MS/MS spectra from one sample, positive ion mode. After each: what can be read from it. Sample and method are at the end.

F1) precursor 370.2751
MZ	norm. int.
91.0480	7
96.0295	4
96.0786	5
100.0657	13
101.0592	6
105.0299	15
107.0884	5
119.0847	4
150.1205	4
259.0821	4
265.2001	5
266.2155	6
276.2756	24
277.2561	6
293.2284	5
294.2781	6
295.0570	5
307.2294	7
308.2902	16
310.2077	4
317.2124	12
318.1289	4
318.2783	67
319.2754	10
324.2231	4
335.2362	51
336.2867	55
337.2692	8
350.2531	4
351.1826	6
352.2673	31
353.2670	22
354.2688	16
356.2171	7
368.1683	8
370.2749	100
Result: Mass differences fit H2S to 336.2867, H2O + NH3 to 335.2362. Elutes at 973 s.

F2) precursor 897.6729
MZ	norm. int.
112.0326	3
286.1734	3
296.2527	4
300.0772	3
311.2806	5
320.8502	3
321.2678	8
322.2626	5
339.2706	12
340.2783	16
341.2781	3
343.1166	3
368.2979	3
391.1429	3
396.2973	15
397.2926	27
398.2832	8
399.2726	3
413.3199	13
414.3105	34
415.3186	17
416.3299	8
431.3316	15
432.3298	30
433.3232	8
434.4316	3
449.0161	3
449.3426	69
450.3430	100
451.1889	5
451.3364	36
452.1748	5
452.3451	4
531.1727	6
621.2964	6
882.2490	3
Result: Best ion formula, uncertain: C52H89N4O8+. This ion alone may not settle the call. Elutes at 977 s.
Assigned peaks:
  m/z 450.3430 C23H48NO7+
  m/z 414.3105 C25H40N3O2+
  m/z 340.2783 C22H34N3+
  m/z 339.2706 C24H35O+
  m/z 311.2806 C17H35N4O+

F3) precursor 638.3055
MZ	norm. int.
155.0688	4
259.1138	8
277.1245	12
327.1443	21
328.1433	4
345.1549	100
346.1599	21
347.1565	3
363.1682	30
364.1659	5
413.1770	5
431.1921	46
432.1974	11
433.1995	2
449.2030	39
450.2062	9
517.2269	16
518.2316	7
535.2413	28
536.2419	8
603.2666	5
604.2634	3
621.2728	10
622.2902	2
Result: Likely CC(O)CC(=O)OC(C)CC(=O)OC(C)CC(=O)OC(C)CC(=O)OC(C)CC(=O)OC(C)CC(=O)OC(C)CC(=O)O (C28H44O15, [M+NH4]+). Elutes at 1011 s.
Assigned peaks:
  m/z 621.2728 C28H45O15+ loss of NH3
  m/z 603.2666 C28H43O14+ loss of H2O + NH3
  m/z 535.2413 C24H39O13+
  m/z 517.2269 C24H37O12+
  m/z 449.2030 C20H33O11+
  m/z 431.1921 C20H31O10+
  m/z 413.1770 C20H29O9+
  m/z 363.1682 C16H27O9+
  m/z 345.1549 C16H25O8+
  m/z 328.1433 C15H22NO7+
  m/z 327.1443 C16H23O7+
  m/z 277.1245 C19H17O2+
  m/z 259.1138 C19H15O+
  m/z 155.0688 C8H11O3+
Ranked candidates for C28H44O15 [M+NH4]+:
  CC(O)CC(=O)OC(C)CC(=O)OC(C)CC(=O)OC(C)CC(=O)OC(C)CC(=O)OC(C)CC(=O)OC(C)CC(=O)O (0.74)
  none of these (0.26)

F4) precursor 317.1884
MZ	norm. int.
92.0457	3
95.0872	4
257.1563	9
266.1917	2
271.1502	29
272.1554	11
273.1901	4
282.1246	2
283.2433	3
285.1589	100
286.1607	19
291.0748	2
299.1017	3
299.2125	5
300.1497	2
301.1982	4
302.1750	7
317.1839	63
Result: [M+H]+ of C18H24N2O3; best candidate, uncertain: Amquinate, CCCc1cc2c(O)c(C(=O)OC)cnc2cc1N(CC)CC. Elutes at 986 s.
Assigned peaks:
  m/z 317.1839 precursor
  m/z 285.1589 C17H21N2O2+ loss of CH4O
  m/z 257.1563 C17H21O2+ loss of CH4N2O
  m/z 95.0872 C7H11+
Ranked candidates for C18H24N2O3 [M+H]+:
  Amquinate, CCCc1cc2c(O)c(C(=O)OC)cnc2cc1N(CC)CC (0.61)
  none of these (0.39)

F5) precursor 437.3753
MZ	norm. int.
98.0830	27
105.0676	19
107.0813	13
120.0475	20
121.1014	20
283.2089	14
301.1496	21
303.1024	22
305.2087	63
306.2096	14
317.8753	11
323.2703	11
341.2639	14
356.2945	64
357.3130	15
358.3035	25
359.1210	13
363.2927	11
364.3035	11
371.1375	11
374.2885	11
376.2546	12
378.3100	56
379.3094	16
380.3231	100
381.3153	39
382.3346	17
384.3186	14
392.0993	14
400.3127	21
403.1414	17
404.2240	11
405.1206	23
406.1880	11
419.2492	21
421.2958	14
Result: Formula candidates: C26H49N2O3+, score 0.24. Elutes at 1030 s.

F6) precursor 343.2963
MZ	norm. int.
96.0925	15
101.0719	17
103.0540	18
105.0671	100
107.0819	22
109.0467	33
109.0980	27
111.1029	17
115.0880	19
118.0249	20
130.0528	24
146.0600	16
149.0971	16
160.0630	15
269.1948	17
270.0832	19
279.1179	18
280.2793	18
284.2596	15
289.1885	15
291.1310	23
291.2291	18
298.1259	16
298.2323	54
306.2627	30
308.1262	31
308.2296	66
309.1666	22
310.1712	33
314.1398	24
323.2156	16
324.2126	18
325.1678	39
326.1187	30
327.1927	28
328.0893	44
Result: By mass alone: 115.0880 C5H11N2O+, 101.0719 C4H9N2O+. Elutes at 961 s.

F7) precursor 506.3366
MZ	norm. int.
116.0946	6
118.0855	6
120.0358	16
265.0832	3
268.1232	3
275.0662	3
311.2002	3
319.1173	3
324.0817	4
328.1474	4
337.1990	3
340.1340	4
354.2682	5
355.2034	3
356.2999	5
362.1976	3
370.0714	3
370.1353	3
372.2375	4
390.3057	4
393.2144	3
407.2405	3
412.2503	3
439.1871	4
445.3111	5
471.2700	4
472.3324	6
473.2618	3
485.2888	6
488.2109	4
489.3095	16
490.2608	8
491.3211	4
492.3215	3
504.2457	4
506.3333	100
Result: Mass differences fit NH3 to 489.3095. By mass alone: 118.0855 C5H12NO2+. Elutes at 964 s.

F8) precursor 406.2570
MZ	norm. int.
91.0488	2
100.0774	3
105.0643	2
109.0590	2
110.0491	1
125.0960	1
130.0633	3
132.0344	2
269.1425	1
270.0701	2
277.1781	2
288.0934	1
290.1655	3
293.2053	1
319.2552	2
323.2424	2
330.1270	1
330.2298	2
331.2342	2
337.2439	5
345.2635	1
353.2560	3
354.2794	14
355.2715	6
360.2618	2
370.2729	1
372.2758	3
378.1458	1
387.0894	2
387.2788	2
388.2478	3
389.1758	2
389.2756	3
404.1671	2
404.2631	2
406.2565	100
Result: Mass differences fit H2O to 388.2478. By mass alone: 105.0643 C3H9N2O2+, 100.0774 C5H10NO+. Elutes at 1003 s.

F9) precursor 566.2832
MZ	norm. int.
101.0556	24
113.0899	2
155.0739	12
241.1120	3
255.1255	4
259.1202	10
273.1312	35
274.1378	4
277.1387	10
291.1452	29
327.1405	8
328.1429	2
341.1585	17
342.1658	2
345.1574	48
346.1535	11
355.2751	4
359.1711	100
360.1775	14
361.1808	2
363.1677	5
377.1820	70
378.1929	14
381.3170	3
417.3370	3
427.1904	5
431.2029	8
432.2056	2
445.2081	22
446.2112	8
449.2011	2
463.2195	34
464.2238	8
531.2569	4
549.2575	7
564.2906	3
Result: Formula candidates: C25H44NO13+, score 0.59. Top candidate: [M+NH4]+ of C25H40O13. Assuming C25H44NO13+: fragments: 549.2575 C25H41O13+, 463.2195 C21H35O11+, 445.2081 C21H33O10+, 431.2029 C24H31O7+, 377.1820 C17H29O9+, 363.1677 C16H27O9+, 359.1711 C17H27O8+, 346.1535 C15H24NO8+, 345.1574 C16H25O8+, 341.1585 C17H25O7+, 327.1405 C16H23O7+, 291.1452 C13H23O7+, 273.1312 C13H21O6+. Elutes at 993 s.

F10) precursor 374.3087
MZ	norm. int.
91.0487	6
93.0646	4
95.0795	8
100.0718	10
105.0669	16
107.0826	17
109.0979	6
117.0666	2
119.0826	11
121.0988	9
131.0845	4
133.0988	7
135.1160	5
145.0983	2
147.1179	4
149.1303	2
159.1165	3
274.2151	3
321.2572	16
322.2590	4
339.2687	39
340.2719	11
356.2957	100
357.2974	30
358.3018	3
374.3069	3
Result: Best ion formula, uncertain: C24H40NO2+. This scan alone may not settle the call. Elutes at 1027 s.
Assigned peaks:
  m/z 374.3069 precursor
  m/z 356.2957 C24H38NO+ loss of H2O
  m/z 339.2687 C24H35O+ loss of H2O + NH3
  m/z 321.2572 C24H33+ loss of 2 H2O + NH3
  m/z 135.1160 C10H15+
Ranked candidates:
  CC(CCC(N)=O)C1CCC2C3CC=C4CC(O)CCC4(C)C3CCC12C as [M+H]+ (0.30)
  CC(CCC(N)=O)C1CCC2C3CCC4CC(O)CCC4(C)C3CC(O)C12C as [M+H-H2O]+ (0.10)
  none of these (0.60)

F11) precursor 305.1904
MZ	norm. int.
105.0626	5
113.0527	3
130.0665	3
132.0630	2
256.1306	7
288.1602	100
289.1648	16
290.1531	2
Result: Formula candidates: C17H25N2O3+, score 0.54. Top candidate: [M+H]+ of C17H24N2O3. Assuming C17H25N2O3+: peaks explained: 288.1602 C17H22NO3+, 256.1306 C16H18NO2+. Elutes at 964 s.

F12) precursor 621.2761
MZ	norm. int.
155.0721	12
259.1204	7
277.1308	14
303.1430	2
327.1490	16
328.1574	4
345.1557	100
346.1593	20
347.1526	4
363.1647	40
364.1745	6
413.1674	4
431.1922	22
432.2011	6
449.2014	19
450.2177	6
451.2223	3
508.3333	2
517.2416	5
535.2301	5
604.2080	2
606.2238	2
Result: Best ion formula, uncertain: C28H45O15+. Elutes at 1013 s.
Assigned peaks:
  m/z 449.2014 C20H33O11+
  m/z 431.1922 C20H31O10+
  m/z 413.1674 C16H29O12+
  m/z 363.1647 C16H27O9+
  m/z 347.1526 C12H27O11+
  m/z 345.1557 C16H25O8+
  m/z 277.1308 C12H21O7+
  m/z 259.1204 C12H19O6+
  m/z 155.0721 C8H11O3+

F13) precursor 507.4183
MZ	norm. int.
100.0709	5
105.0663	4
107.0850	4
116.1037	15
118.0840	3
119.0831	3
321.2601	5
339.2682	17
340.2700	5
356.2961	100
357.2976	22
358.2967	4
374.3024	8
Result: Formula candidates: C30H55N2O4+, score 0.27. Elutes at 1028 s.

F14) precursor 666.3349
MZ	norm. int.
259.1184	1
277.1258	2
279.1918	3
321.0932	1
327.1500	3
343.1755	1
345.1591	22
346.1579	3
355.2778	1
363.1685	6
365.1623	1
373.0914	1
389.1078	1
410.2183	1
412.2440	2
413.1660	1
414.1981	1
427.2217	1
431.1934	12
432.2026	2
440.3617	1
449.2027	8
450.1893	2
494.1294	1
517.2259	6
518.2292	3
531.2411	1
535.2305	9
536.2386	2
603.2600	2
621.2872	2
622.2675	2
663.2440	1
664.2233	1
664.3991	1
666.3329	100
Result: Best ion formula, uncertain: C30H52NO15+. This scan alone may not settle the call. Elutes at 1013 s.
Assigned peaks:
  m/z 666.3329 precursor
  m/z 622.2675 C27H44NO15+ loss of C3H8
  m/z 603.2600 C28H43O14+ loss of C2H9NO
  m/z 536.2386 C23H38NO13+
  m/z 531.2411 C25H39O12+
  m/z 517.2259 C24H37O12+
  m/z 449.2027 C20H33O11+
  m/z 431.1934 C20H31O10+
  m/z 413.1660 C16H29O12+
  m/z 389.1078 C16H21O11+
  m/z 346.1579 C26H20N+
  m/z 259.1184 C12H19O6+

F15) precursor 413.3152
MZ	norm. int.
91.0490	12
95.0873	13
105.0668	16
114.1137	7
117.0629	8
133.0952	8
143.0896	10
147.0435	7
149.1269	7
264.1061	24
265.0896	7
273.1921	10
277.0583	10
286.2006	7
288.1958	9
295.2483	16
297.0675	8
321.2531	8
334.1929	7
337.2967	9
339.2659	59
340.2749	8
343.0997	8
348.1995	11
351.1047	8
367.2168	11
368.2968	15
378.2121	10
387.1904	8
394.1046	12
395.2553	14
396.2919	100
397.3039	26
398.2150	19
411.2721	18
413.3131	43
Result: Formula candidates: C26H41N2O2+, score 0.60; C19H46N2O5P+, score 0.31; C24H42N2NaO2+, score 0.09. Assuming C26H41N2O2+: peaks explained: 396.2919 C26H38NO2+, 368.2968 C25H38NO+, 339.2659 C24H35O+, 321.2531 C19H33N2O2+, 288.1958 C18H26NO2+, 149.1269 C6H17N2O2+, 147.0435 C9H7O2+, 105.0668 C3H9N2O2+, 95.0873 C7H11+, 91.0490 C2H7N2O2+. Elutes at 974 s.

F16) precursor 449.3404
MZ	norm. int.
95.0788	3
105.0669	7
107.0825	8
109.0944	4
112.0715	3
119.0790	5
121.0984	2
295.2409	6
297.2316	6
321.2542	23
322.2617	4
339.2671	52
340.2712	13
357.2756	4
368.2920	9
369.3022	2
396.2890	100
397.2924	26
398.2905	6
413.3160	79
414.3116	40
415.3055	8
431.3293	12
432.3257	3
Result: C26H45N2O4+; most likely C26H44N2O4 as [M+H]+. No structure assigned. Elutes at 972 s.
Assigned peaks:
  m/z 431.3293 C26H43N2O3+ loss of H2O
  m/z 413.3160 C26H41N2O2+ loss of 2 H2O
  m/z 396.2890 C26H38NO2+ loss of 2 H2O + NH3
  m/z 321.2542 C19H33N2O2+
  m/z 295.2409 C17H31N2O2+
  m/z 107.0825 C3H11N2O2+
  m/z 105.0669 C3H9N2O2+

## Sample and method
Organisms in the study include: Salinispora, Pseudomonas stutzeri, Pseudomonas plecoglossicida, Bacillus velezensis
Mass spectrometer: micrOTOF-Q II
Preparation in this study: Cultivation in A1 liquid medium, ethyl acetate extraction, LC-MS on micrOTOF-Q II.
Extract: ethyl acetate
Material: culture extract
Medium: A1 liquid medium
Study: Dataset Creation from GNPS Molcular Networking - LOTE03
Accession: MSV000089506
